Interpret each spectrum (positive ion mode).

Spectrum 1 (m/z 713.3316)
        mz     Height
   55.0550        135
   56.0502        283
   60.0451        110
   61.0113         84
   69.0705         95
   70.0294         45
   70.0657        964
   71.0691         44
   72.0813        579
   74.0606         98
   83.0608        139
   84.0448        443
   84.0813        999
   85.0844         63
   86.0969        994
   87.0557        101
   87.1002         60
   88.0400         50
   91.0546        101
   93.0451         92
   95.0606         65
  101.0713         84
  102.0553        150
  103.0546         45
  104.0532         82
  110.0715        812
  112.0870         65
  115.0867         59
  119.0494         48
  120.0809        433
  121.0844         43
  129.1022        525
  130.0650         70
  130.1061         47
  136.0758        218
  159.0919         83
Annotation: Small ions: 159.0919 C10H11N2+, 130.0650 C9H8N+, 120.0809 C8H10N+, 115.0867 C5H11N2O+, 112.0870 C5H10N3+, 110.0715 C5H8N3+, 102.0553 C4H8NO2+, 101.0713 C4H9N2O+, 95.0606 C5H7N2+, 93.0451 C5H5N2+, 91.0546 C7H7+, 88.0400 C3H6NO2+, 87.0557 C3H7N2O+, 86.0969 C5H12N+, 84.0813 C5H10N+, 84.0448 C4H6NO+, 83.0608 C4H7N2+, 74.0606 C3H8NO+, 72.0813 C4H10N+, 70.0657 C4H8N+, 69.0705 C5H9+, 60.0451 C2H6NO+, 56.0502 C3H6N+, 55.0550 C4H7+. Elutes at 5.9 min.

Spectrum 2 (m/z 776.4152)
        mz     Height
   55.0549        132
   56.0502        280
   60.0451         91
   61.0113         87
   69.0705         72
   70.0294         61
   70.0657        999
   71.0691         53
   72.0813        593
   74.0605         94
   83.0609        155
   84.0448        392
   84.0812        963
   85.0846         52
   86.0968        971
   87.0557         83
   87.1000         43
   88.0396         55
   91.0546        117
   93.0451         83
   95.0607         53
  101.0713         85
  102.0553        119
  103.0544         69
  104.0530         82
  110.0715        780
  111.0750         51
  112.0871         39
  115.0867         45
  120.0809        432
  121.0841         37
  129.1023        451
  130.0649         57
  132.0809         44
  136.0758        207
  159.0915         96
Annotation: Small ions: 159.0915 C10H11N2+, 130.0649 C9H8N+, 120.0809 C8H10N+, 110.0715 C5H8N3+, 103.0544 C8H7+, 102.0553 C4H8NO2+, 101.0713 C4H9N2O+, 95.0607 C5H7N2+, 93.0451 C5H5N2+, 91.0546 C7H7+, 88.0396 C3H6NO2+, 87.0557 C3H7N2O+, 86.0968 C5H12N+, 84.0812 C5H10N+, 84.0448 C4H6NO+, 83.0609 C4H7N2+, 74.0605 C3H8NO+, 72.0813 C4H10N+, 70.0657 C4H8N+, 70.0294 C3H4NO+, 69.0705 C5H9+, 60.0451 C2H6NO+, 56.0502 C3H6N+, 55.0549 C4H7+. Elutes at 5.9 min.

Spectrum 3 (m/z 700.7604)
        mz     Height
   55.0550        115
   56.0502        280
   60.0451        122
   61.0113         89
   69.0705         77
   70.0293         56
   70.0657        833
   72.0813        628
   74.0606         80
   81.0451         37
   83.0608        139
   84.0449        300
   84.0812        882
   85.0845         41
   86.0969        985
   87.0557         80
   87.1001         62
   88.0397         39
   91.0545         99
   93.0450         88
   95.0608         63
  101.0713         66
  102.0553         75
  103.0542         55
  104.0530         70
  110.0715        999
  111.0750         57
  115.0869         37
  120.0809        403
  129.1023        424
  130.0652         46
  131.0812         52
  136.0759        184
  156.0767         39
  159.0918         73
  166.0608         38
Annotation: Small ions: 159.0918 C10H11N2+, 131.0812 C5H11N2O2+, 120.0809 C8H10N+, 110.0715 C5H8N3+, 103.0542 C8H7+, 102.0553 C4H8NO2+, 101.0713 C4H9N2O+, 95.0608 C5H7N2+, 93.0450 C5H5N2+, 91.0545 C7H7+, 87.0557 C3H7N2O+, 86.0969 C5H12N+, 84.0812 C5H10N+, 84.0449 C4H6NO+, 83.0608 C4H7N2+, 74.0606 C3H8NO+, 72.0813 C4H10N+, 70.0657 C4H8N+, 70.0293 C3H4NO+, 69.0705 C5H9+, 60.0451 C2H6NO+, 56.0502 C3H6N+, 55.0550 C4H7+. Elutes at 5.9 min.

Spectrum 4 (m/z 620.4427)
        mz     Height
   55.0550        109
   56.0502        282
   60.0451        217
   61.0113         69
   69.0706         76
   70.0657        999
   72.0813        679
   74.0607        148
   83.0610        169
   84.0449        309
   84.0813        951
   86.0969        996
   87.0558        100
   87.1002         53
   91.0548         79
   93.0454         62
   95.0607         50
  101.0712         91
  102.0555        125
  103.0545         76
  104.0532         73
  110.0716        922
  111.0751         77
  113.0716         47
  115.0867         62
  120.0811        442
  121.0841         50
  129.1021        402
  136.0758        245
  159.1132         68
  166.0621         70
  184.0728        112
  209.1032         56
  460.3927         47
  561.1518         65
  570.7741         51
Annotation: Small ions: 159.1132 C7H15N2O2+, 120.0811 C8H10N+, 115.0867 C5H11N2O+, 110.0716 C5H8N3+, 103.0545 C8H7+, 102.0555 C4H8NO2+, 101.0712 C4H9N2O+, 93.0454 C5H5N2+, 91.0548 C7H7+, 87.0558 C3H7N2O+, 86.0969 C5H12N+, 84.0813 C5H10N+, 84.0449 C4H6NO+, 83.0610 C4H7N2+, 74.0607 C3H8NO+, 72.0813 C4H10N+, 70.0657 C4H8N+, 69.0706 C5H9+, 60.0451 C2H6NO+, 56.0502 C3H6N+, 55.0550 C4H7+. Elutes at 5.9 min.

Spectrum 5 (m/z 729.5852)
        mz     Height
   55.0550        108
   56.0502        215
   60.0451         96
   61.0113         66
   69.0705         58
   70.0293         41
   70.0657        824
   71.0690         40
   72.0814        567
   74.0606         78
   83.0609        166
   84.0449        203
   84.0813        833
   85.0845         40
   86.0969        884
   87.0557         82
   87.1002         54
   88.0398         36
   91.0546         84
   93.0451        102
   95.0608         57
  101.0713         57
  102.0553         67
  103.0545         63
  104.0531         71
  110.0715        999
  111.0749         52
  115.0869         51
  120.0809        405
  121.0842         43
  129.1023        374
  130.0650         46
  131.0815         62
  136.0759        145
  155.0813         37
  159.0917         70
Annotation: Small ions: 159.0917 C10H11N2+, 131.0815 C5H11N2O2+, 120.0809 C8H10N+, 115.0869 C5H11N2O+, 110.0715 C5H8N3+, 103.0545 C8H7+, 102.0553 C4H8NO2+, 101.0713 C4H9N2O+, 95.0608 C5H7N2+, 93.0451 C5H5N2+, 91.0546 C7H7+, 87.0557 C3H7N2O+, 86.0969 C5H12N+, 84.0813 C5H10N+, 84.0449 C4H6NO+, 83.0609 C4H7N2+, 74.0606 C3H8NO+, 72.0814 C4H10N+, 70.0657 C4H8N+, 69.0705 C5H9+, 60.0451 C2H6NO+, 56.0502 C3H6N+, 55.0550 C4H7+. Elutes at 5.9 min.

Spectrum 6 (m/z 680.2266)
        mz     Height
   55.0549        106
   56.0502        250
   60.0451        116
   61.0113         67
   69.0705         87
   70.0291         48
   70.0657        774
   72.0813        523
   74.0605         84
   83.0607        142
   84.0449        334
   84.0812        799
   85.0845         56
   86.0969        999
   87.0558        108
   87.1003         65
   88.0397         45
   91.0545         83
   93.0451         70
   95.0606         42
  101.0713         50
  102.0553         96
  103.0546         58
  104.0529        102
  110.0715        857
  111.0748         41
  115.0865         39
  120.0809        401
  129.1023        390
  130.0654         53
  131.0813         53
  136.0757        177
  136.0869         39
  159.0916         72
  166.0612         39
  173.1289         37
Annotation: Small ions: 159.0916 C10H11N2+, 131.0813 C5H11N2O2+, 130.0654 C9H8N+, 120.0809 C8H10N+, 110.0715 C5H8N3+, 103.0546 C8H7+, 102.0553 C4H8NO2+, 101.0713 C4H9N2O+, 93.0451 C5H5N2+, 91.0545 C7H7+, 87.0558 C3H7N2O+, 86.0969 C5H12N+, 84.0812 C5H10N+, 84.0449 C4H6NO+, 83.0607 C4H7N2+, 74.0605 C3H8NO+, 72.0813 C4H10N+, 70.0657 C4H8N+, 69.0705 C5H9+, 60.0451 C2H6NO+, 56.0502 C3H6N+, 55.0549 C4H7+. Elutes at 5.9 min.

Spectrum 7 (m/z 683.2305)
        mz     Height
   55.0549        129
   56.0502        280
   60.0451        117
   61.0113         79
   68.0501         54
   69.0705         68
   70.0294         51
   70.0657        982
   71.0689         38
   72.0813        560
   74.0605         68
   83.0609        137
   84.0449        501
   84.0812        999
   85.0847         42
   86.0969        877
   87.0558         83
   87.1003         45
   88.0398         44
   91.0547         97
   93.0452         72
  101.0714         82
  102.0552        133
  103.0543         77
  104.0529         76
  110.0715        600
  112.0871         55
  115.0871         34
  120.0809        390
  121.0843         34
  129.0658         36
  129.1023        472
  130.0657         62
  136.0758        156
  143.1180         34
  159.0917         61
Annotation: Small ions: 159.0917 C10H11N2+, 130.0657 C9H8N+, 120.0809 C8H10N+, 112.0871 C5H10N3+, 110.0715 C5H8N3+, 103.0543 C8H7+, 102.0552 C4H8NO2+, 101.0714 C4H9N2O+, 93.0452 C5H5N2+, 91.0547 C7H7+, 87.0558 C3H7N2O+, 86.0969 C5H12N+, 84.0812 C5H10N+, 84.0449 C4H6NO+, 83.0609 C4H7N2+, 74.0605 C3H8NO+, 72.0813 C4H10N+, 70.0657 C4H8N+, 70.0294 C3H4NO+, 69.0705 C5H9+, 68.0501 C4H6N+, 60.0451 C2H6NO+, 56.0502 C3H6N+, 55.0549 C4H7+. Elutes at 6.0 min.

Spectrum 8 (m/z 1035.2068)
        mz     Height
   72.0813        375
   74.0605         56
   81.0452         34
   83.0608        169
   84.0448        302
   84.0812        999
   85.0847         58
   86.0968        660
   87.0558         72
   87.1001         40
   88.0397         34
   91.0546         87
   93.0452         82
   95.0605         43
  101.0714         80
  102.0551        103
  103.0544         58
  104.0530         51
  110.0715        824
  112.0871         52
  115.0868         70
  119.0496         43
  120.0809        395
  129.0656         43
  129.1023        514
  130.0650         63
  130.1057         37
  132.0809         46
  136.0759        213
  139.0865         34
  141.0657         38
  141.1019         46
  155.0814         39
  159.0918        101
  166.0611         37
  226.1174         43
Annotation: Small ions: 159.0918 C10H11N2+, 130.0650 C9H8N+, 120.0809 C8H10N+, 115.0868 C5H11N2O+, 112.0871 C5H10N3+, 110.0715 C5H8N3+, 103.0544 C8H7+, 102.0551 C4H8NO2+, 101.0714 C4H9N2O+, 93.0452 C5H5N2+, 91.0546 C7H7+, 87.0558 C3H7N2O+, 86.0968 C5H12N+, 84.0812 C5H10N+, 84.0448 C4H6NO+, 83.0608 C4H7N2+, 74.0605 C3H8NO+, 72.0813 C4H10N+. Elutes at 6.0 min.

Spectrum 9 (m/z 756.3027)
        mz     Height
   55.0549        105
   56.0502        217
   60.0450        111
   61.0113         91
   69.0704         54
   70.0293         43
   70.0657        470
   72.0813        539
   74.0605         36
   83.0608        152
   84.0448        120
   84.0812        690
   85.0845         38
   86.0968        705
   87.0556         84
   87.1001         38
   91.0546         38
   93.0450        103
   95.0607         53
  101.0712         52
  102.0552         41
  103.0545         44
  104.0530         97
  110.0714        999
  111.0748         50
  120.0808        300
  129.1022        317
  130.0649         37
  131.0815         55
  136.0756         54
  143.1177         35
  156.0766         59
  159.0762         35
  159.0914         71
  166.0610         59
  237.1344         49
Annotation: Small ions: 159.0914 C10H11N2+, 156.0766 C6H10N3O2+, 131.0815 C5H11N2O2+, 120.0808 C8H10N+, 110.0714 C5H8N3+, 101.0712 C4H9N2O+, 95.0607 C5H7N2+, 93.0450 C5H5N2+, 87.0556 C3H7N2O+, 86.0968 C5H12N+, 84.0812 C5H10N+, 84.0448 C4H6NO+, 83.0608 C4H7N2+, 72.0813 C4H10N+, 70.0657 C4H8N+, 69.0704 C5H9+, 60.0450 C2H6NO+, 56.0502 C3H6N+, 55.0549 C4H7+. Elutes at 6.0 min.

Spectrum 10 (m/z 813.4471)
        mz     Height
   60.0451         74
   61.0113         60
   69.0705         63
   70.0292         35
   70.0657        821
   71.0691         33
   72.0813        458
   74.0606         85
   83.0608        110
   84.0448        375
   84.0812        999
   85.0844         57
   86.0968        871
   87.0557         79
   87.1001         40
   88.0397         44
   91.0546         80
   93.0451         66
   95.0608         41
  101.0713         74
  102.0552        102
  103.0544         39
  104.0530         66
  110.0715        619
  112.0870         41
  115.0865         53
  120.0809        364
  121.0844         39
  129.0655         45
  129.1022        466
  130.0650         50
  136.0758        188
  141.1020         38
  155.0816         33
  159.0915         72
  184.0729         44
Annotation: Small ions: 159.0915 C10H11N2+, 130.0650 C9H8N+, 120.0809 C8H10N+, 115.0865 C5H11N2O+, 110.0715 C5H8N3+, 102.0552 C4H8NO2+, 101.0713 C4H9N2O+, 93.0451 C5H5N2+, 91.0546 C7H7+, 87.0557 C3H7N2O+, 86.0968 C5H12N+, 84.0812 C5H10N+, 84.0448 C4H6NO+, 83.0608 C4H7N2+, 74.0606 C3H8NO+, 72.0813 C4H10N+, 70.0657 C4H8N+, 69.0705 C5H9+, 60.0451 C2H6NO+. Elutes at 6.0 min.

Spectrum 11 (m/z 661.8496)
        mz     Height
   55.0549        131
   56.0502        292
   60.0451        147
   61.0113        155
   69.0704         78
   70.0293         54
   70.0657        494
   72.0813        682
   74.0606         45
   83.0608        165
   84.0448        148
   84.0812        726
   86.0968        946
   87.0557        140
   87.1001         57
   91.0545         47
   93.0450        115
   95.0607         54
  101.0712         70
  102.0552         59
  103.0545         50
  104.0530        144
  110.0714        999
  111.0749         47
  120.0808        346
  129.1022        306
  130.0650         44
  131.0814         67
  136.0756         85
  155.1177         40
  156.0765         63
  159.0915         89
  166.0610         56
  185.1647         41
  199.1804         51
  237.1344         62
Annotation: Small ions: 159.0915 C10H11N2+, 156.0765 C6H10N3O2+, 131.0814 C5H11N2O2+, 120.0808 C8H10N+, 110.0714 C5H8N3+, 103.0545 C8H7+, 102.0552 C4H8NO2+, 101.0712 C4H9N2O+, 95.0607 C5H7N2+, 93.0450 C5H5N2+, 87.0557 C3H7N2O+, 86.0968 C5H12N+, 84.0812 C5H10N+, 84.0448 C4H6NO+, 83.0608 C4H7N2+, 72.0813 C4H10N+, 70.0657 C4H8N+, 70.0293 C3H4NO+, 69.0704 C5H9+, 60.0451 C2H6NO+, 56.0502 C3H6N+, 55.0549 C4H7+. Elutes at 6.0 min.

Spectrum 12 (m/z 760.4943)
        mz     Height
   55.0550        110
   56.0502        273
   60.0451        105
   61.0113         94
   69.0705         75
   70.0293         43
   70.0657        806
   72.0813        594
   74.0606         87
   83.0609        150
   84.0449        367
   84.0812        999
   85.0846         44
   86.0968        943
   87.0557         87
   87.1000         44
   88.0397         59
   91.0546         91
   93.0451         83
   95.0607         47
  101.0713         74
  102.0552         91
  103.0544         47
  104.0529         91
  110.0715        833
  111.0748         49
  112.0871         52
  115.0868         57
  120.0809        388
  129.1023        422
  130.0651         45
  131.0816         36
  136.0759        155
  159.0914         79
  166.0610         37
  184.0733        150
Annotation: Small ions: 159.0914 C10H11N2+, 120.0809 C8H10N+, 115.0868 C5H11N2O+, 112.0871 C5H10N3+, 110.0715 C5H8N3+, 102.0552 C4H8NO2+, 101.0713 C4H9N2O+, 93.0451 C5H5N2+, 91.0546 C7H7+, 88.0397 C3H6NO2+, 87.0557 C3H7N2O+, 86.0968 C5H12N+, 84.0812 C5H10N+, 84.0449 C4H6NO+, 83.0609 C4H7N2+, 74.0606 C3H8NO+, 72.0813 C4H10N+, 70.0657 C4H8N+, 69.0705 C5H9+, 60.0451 C2H6NO+, 56.0502 C3H6N+, 55.0550 C4H7+. Elutes at 6.0 min.

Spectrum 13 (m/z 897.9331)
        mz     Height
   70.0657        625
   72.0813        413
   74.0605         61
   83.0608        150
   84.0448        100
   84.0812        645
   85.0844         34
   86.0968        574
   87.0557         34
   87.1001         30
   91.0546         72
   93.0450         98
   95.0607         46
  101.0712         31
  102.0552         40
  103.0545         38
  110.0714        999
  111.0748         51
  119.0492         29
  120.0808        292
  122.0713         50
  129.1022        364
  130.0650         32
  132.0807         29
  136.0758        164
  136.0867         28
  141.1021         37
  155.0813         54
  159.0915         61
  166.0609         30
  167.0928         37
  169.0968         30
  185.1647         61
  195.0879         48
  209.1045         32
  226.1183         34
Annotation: Small ions: 159.0915 C10H11N2+, 122.0713 C6H8N3+, 120.0808 C8H10N+, 110.0714 C5H8N3+, 93.0450 C5H5N2+, 91.0546 C7H7+, 86.0968 C5H12N+, 84.0812 C5H10N+, 84.0448 C4H6NO+, 83.0608 C4H7N2+, 74.0605 C3H8NO+, 72.0813 C4H10N+, 70.0657 C4H8N+. Elutes at 6.0 min.

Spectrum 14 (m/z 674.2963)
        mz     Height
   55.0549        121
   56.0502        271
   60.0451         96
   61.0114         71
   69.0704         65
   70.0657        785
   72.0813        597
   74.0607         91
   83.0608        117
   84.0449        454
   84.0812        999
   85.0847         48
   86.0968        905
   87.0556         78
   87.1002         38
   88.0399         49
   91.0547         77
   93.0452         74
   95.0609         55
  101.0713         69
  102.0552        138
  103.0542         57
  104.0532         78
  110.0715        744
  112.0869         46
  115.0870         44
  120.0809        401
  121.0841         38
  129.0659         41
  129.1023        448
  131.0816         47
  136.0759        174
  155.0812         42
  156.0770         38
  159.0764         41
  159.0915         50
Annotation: Small ions: 120.0809 C8H10N+, 110.0715 C5H8N3+, 103.0542 C8H7+, 102.0552 C4H8NO2+, 101.0713 C4H9N2O+, 95.0609 C5H7N2+, 93.0452 C5H5N2+, 91.0547 C7H7+, 87.0556 C3H7N2O+, 86.0968 C5H12N+, 84.0812 C5H10N+, 84.0449 C4H6NO+, 83.0608 C4H7N2+, 74.0607 C3H8NO+, 72.0813 C4H10N+, 70.0657 C4H8N+, 69.0704 C5H9+, 60.0451 C2H6NO+, 56.0502 C3H6N+, 55.0549 C4H7+. Tentative formulas, best first: C26H48N3O17+ (score 0.21, explains 95%). Elutes at 6.1 min.

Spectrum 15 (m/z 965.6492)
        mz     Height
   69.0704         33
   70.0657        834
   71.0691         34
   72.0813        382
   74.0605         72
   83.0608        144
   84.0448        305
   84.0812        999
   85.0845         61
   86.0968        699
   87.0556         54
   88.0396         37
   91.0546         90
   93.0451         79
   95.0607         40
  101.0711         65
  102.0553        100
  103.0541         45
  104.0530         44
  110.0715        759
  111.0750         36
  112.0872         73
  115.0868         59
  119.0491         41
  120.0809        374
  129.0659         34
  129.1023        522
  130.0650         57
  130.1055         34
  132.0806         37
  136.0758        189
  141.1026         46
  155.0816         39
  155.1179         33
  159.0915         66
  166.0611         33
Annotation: Small ions: 159.0915 C10H11N2+, 130.0650 C9H8N+, 120.0809 C8H10N+, 115.0868 C5H11N2O+, 112.0872 C5H10N3+, 110.0715 C5H8N3+, 102.0553 C4H8NO2+, 101.0711 C4H9N2O+, 93.0451 C5H5N2+, 91.0546 C7H7+, 87.0556 C3H7N2O+, 86.0968 C5H12N+, 84.0812 C5H10N+, 84.0448 C4H6NO+, 83.0608 C4H7N2+, 74.0605 C3H8NO+, 72.0813 C4H10N+, 70.0657 C4H8N+. Elutes at 6.1 min.

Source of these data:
Source: Golden Syrian hamster
Acquired on: Q Exactive Plus
Material: spleen
Method: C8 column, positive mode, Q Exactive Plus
Treatment: antibiotics
Health: infected with Leishmania donovani
Title: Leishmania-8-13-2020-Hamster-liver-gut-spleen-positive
